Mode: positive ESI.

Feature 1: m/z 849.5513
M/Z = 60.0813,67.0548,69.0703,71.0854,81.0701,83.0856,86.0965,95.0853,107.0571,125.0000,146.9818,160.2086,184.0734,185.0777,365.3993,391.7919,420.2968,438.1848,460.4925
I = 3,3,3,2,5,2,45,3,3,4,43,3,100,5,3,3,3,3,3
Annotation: Fragments with one fitting formula: 86.0965 C5H12N+, 81.0701 C6H9+. Observed at 433 s.

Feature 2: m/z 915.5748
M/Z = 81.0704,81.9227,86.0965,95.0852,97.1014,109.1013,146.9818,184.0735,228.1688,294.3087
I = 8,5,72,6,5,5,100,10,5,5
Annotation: Fragments with one fitting formula: 95.0852 C7H11+, 86.0965 C5H12N+, 81.0704 C6H9+. Observed at 461 s.

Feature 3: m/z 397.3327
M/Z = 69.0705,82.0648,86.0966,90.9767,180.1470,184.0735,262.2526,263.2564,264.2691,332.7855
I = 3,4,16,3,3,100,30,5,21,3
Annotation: Ranked ion formulas (unconfirmed): C25H41N4+ 0.37. Fragments with one fitting formula: 86.0966 C5H12N+. Observed at 479 s.

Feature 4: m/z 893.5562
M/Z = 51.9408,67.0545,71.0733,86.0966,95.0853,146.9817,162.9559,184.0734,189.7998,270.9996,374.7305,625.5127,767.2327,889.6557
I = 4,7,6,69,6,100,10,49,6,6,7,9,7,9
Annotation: Fragments with one fitting formula: 95.0853 C7H11+, 86.0966 C5H12N+, 67.0545 C5H7+. Observed at 439 s.

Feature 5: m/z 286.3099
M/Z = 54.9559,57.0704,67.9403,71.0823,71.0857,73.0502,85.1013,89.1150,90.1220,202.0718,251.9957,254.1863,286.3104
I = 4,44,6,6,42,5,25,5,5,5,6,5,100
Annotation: Composition C18H40NO+; not identified further. This scan alone may not settle the call. (p = 0.98). Observed at 459 s.
Annotated peaks: 286.3104: precursor | 85.1013: C6H13+ | 71.0857: C5H11+ | 57.0704: C4H9+

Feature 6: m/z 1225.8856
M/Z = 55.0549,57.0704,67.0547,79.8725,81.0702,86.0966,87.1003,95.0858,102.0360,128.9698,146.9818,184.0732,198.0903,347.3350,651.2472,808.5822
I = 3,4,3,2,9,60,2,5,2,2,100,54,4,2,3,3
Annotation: Fragments with one fitting formula: 86.0966 C5H12N+, 81.0702 C6H9+. Observed at 506 s.

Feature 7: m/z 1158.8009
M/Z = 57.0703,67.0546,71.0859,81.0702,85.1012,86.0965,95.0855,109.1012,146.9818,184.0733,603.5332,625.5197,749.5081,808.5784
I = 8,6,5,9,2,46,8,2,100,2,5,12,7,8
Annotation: Fragments with one fitting formula: 95.0855 C7H11+, 86.0965 C5H12N+, 81.0702 C6H9+, 67.0546 C5H7+, 57.0703 C4H9+. Observed at 465 s.

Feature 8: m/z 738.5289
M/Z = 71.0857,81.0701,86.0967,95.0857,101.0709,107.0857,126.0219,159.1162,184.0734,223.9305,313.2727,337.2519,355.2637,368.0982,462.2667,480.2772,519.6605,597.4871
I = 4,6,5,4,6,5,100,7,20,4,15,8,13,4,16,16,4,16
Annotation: Fragments with one fitting formula: 159.1162 C12H15+, 101.0709 C4H9N2O+, 81.0701 C6H9+. Observed at 483 s.

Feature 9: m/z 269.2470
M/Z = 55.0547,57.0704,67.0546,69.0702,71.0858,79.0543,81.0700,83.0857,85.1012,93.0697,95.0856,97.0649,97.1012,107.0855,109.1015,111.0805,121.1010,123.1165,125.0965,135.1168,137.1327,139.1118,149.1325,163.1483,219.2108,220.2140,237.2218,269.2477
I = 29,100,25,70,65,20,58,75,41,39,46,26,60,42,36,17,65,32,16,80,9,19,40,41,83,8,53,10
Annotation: Composition C17H33O2+; not identified further. Class: Fatty Acyls. (p = 1.00). Observed at 432 s.
Annotated peaks: 269.2477: precursor | 237.2218: C16H29O+ | 219.2108: C16H27+ | 139.1118: C9H15O+ | 137.1327: C10H17+ | 135.1168: C10H15+ | 125.0965: C8H13O+ | 123.1165: C9H15+ | 121.1010: C9H13+ | 111.0805: C7H11O+ | 109.1015: C8H13+ | 107.0855: C8H11+ | 97.1012: C7H13+ | 97.0649: C6H9O+ | 95.0856: C7H11+ | 93.0697: C7H9+ | 85.1012: C6H13+ | 83.0857: C6H11+ | 81.0700: C6H9+ | 79.0543: C6H7+ | 71.0858: C5H11+ | 69.0702: C5H9+ | 67.0546: C5H7+ | 57.0704: C4H9+ | 55.0547: C4H7+

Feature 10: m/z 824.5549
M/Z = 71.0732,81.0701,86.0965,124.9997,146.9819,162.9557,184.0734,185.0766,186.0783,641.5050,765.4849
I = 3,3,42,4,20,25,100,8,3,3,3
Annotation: Ion formula probably C47H80NNaO7P+. This ion alone may not settle the call. (p = 0.66). Observed at 494 s.
Annotated peaks: 146.9819: C2H5NaO4P+ | 86.0965: C5H12N+

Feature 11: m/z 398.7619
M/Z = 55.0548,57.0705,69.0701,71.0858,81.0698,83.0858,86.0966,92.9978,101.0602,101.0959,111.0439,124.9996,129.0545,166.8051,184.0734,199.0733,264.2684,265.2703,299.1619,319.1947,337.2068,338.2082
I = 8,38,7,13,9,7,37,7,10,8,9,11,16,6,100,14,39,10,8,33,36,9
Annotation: Fragments with one fitting formula: 101.0602 C5H9O2+, 86.0966 C5H12N+, 83.0858 C6H11+, 81.0698 C6H9+, 71.0858 C5H11+, 69.0701 C5H9+, 57.0705 C4H9+, 55.0548 C4H7+. Observed at 454 s.

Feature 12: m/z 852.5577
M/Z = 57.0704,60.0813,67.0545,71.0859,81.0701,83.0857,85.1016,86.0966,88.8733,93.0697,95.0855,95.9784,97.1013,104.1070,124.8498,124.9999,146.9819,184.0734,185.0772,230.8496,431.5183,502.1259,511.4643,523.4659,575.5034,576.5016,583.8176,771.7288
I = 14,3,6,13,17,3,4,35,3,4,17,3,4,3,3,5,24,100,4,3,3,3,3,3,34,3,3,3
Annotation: Fragments with one fitting formula: 95.0855 C7H11+, 86.0966 C5H12N+, 81.0701 C6H9+, 71.0859 C5H11+, 67.0545 C5H7+, 57.0704 C4H9+. Observed at 471 s.

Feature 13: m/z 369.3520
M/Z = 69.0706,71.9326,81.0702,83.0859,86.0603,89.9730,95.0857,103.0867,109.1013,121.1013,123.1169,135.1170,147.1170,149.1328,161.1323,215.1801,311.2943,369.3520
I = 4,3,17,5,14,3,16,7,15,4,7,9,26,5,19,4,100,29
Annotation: Composition C27H45+; not identified further. This scan alone may not settle the call. Observed at 474 s.

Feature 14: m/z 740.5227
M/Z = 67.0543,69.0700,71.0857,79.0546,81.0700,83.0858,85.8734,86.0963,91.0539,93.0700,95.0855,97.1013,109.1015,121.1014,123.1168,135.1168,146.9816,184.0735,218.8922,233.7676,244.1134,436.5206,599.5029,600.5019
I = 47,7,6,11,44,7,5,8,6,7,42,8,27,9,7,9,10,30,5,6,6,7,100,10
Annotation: Ion formula probably C41H75NO8P+. Class: Glycerophospholipids. (p = 0.89). Observed at 505 s.
Annotated peaks: 599.5029: C39H67O4+ | 184.0735: C5H15NO4P+ | 135.1168: C10H15+ | 123.1168: C9H15+ | 121.1014: C9H13+ | 109.1015: C8H13+ | 97.1013: C7H13+ | 95.0855: C7H11+ | 93.0700: C7H9+ | 91.0539: C7H7+ | 86.0963: C5H12N+ | 83.0858: C6H11+ | 81.0700: C6H9+ | 79.0546: C6H7+ | 71.0857: C5H11+ | 69.0700: C5H9+ | 67.0543: C5H7+

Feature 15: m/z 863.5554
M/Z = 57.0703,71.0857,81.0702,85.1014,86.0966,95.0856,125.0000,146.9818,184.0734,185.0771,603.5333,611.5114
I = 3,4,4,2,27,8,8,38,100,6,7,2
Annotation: Fragments with one fitting formula: 95.0856 C7H11+, 86.0966 C5H12N+. Observed at 494 s.
